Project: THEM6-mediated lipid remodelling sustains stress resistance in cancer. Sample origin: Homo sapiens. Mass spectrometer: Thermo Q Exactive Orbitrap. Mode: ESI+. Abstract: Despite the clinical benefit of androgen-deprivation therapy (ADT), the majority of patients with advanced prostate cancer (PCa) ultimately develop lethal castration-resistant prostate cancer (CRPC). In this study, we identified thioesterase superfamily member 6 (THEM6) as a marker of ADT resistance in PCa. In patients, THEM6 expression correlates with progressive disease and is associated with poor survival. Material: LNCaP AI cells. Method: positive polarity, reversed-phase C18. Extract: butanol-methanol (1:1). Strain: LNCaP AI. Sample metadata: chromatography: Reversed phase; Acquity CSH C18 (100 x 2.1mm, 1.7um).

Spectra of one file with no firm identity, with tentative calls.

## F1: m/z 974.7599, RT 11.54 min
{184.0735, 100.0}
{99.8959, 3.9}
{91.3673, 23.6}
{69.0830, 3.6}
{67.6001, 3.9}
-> Ion C58H105NO8P+, likely [M+H]+ of C58H104NO8P; structure open. Confidence 0.81.

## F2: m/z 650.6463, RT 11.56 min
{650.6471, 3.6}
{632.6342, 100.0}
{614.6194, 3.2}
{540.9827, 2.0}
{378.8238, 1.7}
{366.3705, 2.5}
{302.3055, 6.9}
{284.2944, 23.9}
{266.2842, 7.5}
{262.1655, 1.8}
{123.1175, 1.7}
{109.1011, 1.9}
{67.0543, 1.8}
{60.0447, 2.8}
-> Neutral losses: H2O to 632.6342. Tentatively the lipid Cer 42:1;O2 (C42H83NO3, [M+H]+). Confidence 0.66.

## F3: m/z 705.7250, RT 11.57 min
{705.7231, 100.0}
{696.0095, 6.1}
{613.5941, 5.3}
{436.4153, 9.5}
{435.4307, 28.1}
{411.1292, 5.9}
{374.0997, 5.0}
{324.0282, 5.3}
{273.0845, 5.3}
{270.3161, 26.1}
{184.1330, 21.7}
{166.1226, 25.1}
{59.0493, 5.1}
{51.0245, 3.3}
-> Ion C46H93N2O2+, likely [M+H]+ of C46H92N2O2; structure open. Confidence 0.72.
Structure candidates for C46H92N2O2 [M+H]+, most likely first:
N,N'-dioctadecyldecanediamide, CCCCCCCCCCCCCCCCCCNC(=O)CCCCCCCCC(=O)NCCCCCCCCCCCCCCCCCC, p=0.50
other, p=0.50

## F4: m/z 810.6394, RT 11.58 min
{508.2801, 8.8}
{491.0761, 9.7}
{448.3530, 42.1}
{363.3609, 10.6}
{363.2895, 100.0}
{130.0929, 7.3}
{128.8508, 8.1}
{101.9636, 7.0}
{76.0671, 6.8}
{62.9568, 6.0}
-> Best ion formula, uncertain: C47H89NO7P+. Confidence 0.80.

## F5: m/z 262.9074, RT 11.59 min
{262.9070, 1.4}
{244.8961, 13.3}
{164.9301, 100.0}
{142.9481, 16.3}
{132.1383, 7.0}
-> Likely inorganic or metal-containing ion. Confidence 0.80.

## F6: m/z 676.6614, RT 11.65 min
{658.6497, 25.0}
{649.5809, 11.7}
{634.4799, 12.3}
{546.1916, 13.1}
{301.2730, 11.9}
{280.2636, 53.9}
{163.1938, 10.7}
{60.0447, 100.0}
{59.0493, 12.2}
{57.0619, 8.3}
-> Neutral losses: H2O to 658.6497. Ion C44H86NO3+, likely [M+H]+ of C44H85NO3; structure open. Confidence 0.80.

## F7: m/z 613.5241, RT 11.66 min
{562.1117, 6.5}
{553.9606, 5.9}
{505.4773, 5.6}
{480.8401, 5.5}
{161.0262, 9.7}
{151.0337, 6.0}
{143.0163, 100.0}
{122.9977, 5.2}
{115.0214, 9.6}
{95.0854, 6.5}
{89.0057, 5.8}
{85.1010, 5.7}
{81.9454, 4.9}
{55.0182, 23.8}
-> Small ions: 95.0854 C7H11+, 85.1010 C6H13+, 55.0182 C3H3O+.

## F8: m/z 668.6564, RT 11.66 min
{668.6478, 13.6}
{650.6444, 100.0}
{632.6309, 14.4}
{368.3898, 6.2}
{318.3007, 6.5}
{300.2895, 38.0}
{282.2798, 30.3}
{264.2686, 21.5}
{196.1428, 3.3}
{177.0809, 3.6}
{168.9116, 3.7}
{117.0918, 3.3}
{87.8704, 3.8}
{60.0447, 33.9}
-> Neutral losses: H2O to 650.6444. Tentatively the lipid Cer 42:0;O3 (C42H85NO4, [M+H]+). Confidence 0.69.

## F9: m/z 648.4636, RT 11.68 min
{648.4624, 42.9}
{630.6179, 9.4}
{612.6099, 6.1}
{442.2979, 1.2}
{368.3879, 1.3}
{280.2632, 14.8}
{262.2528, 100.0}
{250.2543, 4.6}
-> Ranked ion formulas (unconfirmed): C41H62NO5+ (72% of fragment height).

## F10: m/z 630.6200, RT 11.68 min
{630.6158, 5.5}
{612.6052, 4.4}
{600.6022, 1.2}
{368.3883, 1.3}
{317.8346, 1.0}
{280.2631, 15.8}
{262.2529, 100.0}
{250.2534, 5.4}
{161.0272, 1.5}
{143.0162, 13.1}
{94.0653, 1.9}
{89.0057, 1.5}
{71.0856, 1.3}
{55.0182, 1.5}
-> Tentatively the lipid Cer 42:2;O2 (C42H81NO3, [M+H-H2O]+). Confidence 0.66.

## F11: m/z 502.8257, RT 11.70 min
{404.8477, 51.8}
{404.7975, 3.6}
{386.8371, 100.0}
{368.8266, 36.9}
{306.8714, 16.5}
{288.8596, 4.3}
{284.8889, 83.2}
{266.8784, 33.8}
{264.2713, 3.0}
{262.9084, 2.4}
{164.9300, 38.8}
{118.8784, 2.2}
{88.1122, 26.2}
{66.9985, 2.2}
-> Likely inorganic or metal-containing ion. Confidence 0.80.

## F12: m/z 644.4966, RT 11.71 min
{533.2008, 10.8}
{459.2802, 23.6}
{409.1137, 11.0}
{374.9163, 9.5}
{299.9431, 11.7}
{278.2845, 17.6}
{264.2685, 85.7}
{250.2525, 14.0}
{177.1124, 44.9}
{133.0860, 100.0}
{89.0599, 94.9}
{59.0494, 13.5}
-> Best ion formula, uncertain: C32H70NO11+. Likely class: Organooxygen compounds. A better scan would help confirm this. Confidence 0.87.

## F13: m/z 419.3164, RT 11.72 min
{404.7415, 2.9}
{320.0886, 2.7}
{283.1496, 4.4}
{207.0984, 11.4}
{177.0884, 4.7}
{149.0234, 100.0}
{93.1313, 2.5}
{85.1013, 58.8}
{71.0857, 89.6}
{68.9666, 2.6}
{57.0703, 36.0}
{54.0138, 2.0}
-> Small ions: 85.1013 C6H13+, 71.0857 C5H11+, 57.0703 C4H9+. Ranked ion formulas (unconfirmed): C26H43O4+ (68% of fragment height). Top candidate: [M+H]+ of C26H42O4. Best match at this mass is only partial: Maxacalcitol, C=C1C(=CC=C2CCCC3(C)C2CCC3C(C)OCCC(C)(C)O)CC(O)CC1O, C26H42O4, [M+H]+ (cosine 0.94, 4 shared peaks).

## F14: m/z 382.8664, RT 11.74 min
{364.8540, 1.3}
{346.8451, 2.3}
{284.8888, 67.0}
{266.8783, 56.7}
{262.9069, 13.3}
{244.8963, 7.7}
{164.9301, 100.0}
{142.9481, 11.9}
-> Likely inorganic or metal-containing ion. Confidence 0.80.

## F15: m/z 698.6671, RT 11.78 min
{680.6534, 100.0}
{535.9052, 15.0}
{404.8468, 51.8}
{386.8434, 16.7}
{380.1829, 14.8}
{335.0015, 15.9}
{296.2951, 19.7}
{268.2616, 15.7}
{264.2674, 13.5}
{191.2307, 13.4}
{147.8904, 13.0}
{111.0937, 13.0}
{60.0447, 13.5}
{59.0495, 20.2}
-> Likely the lipid Cer 43:0;O4 (C43H87NO5, [M+H]+).

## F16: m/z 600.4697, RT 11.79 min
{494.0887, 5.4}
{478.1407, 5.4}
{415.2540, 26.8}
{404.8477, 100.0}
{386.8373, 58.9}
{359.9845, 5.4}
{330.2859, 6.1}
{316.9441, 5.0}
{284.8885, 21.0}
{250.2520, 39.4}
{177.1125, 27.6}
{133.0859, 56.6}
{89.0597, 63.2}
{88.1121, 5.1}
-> Composition C30H66NO10+; not identified further. Confidence 1.00.

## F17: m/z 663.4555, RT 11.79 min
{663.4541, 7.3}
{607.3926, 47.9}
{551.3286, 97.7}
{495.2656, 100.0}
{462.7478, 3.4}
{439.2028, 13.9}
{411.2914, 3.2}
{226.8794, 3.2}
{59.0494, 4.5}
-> Neutral losses: C4H8 to 607.3926. [M+H]+ of C42H63O4P, probably Tris(2,4-di-tert-butylphenyl)phosphate, CC(C)(C)c1ccc(OP(=O)(Oc2ccc(C(C)(C)C)cc2C(C)(C)C)Oc2ccc(C(C)(C)C)cc2C(C)(C)C)c(C(C)(C)C)c1. Confidence 0.80.
Structure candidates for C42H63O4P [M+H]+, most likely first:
Tris(2,4-di-tert-butylphenyl)phosphate, CC(C)(C)c1ccc(OP(=O)(Oc2ccc(C(C)(C)C)cc2C(C)(C)C)Oc2ccc(C(C)(C)C)cc2C(C)(C)C)c(C(C)(C)C)c1, p=0.80
tris(3,5-ditert-butylphenyl) phosphate, CC(C)(C)c1cc(OP(=O)(Oc2cc(C(C)(C)C)cc(C(C)(C)C)c2)Oc2cc(C(C)(C)C)cc(C(C)(C)C)c2)cc(C(C)(C)C)c1, p=0.04
other, p=0.16

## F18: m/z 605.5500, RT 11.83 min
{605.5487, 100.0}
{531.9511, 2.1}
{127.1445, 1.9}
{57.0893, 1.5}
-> Composition C37H74NaO4+; not identified further. This ion alone may not settle the call.

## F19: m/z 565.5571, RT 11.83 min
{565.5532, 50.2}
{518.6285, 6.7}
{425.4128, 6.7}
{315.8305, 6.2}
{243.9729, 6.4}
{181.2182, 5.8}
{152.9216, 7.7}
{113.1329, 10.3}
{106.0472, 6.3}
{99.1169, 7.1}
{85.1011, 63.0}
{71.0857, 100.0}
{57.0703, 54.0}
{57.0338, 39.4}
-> Best ion formula, uncertain: C37H73O3+. This ion alone may not settle the call. Confidence 0.84.

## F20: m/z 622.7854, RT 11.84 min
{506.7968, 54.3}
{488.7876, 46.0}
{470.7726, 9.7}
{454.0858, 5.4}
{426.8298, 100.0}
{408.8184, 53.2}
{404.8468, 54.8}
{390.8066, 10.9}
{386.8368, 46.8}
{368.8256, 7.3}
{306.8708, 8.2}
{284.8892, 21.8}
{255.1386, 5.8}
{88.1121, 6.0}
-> Likely inorganic or metal-containing ion. Confidence 0.80.

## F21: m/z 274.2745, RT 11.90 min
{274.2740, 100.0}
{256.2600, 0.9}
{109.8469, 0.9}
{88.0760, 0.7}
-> Composition C16H36NO2+; not identified further.

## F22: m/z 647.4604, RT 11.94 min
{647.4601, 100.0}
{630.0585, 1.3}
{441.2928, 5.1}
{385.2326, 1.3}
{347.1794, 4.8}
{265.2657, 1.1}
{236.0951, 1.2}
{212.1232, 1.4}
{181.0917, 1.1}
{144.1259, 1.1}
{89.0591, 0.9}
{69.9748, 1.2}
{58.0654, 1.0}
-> Small ions: 89.0591 C4H9O2+, 58.0654 C3H8N+.

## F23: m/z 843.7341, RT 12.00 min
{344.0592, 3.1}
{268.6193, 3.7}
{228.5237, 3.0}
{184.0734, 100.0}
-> Likely the lipid SM 44:1;O2 (C49H99N2O6P, [M+H]+). A better scan would help confirm this. Confidence 0.75.

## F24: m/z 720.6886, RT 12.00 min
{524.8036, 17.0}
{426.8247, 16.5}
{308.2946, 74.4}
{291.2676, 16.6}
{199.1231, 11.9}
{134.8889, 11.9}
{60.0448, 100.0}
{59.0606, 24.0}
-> Tentatively the lipid Cer 46:2;O3 (C46H89NO4, [M+H]+). Confidence 0.51.

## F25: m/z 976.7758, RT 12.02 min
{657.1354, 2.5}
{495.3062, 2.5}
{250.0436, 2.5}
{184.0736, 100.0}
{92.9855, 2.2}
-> Likely the lipid PC 50:5 (C58H106NO8P, [M+H]+). Confidence 0.81.

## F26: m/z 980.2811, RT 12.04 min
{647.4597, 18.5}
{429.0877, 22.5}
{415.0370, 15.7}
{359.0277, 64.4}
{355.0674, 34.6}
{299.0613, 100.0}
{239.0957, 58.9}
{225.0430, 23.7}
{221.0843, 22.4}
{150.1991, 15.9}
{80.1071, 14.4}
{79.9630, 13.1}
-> Likely siloxane background ion. Confidence 0.95.

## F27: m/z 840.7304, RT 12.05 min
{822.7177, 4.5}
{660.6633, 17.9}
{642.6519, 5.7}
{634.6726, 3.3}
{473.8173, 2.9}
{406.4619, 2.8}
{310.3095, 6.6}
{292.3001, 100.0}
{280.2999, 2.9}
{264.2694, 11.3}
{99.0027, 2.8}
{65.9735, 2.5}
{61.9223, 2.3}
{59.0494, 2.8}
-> Likely the lipid HexCer 44:1;O2 (C50H97NO8, [M+H]+). Confidence 0.71.

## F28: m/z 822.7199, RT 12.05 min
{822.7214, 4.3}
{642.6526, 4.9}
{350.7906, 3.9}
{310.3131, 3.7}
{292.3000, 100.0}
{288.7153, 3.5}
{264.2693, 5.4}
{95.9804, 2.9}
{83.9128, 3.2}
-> Likely the lipid HexCer 44:1;O2 (C50H97NO8, [M+H-H2O]+). Confidence 0.79.

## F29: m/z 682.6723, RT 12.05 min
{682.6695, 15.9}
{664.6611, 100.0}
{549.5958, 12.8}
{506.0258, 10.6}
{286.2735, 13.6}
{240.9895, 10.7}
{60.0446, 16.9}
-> Neutral losses: H2O to 664.6611. Likely the lipid Cer 43:0;O3 (C43H87NO4, [M+H]+). Confidence 0.72.
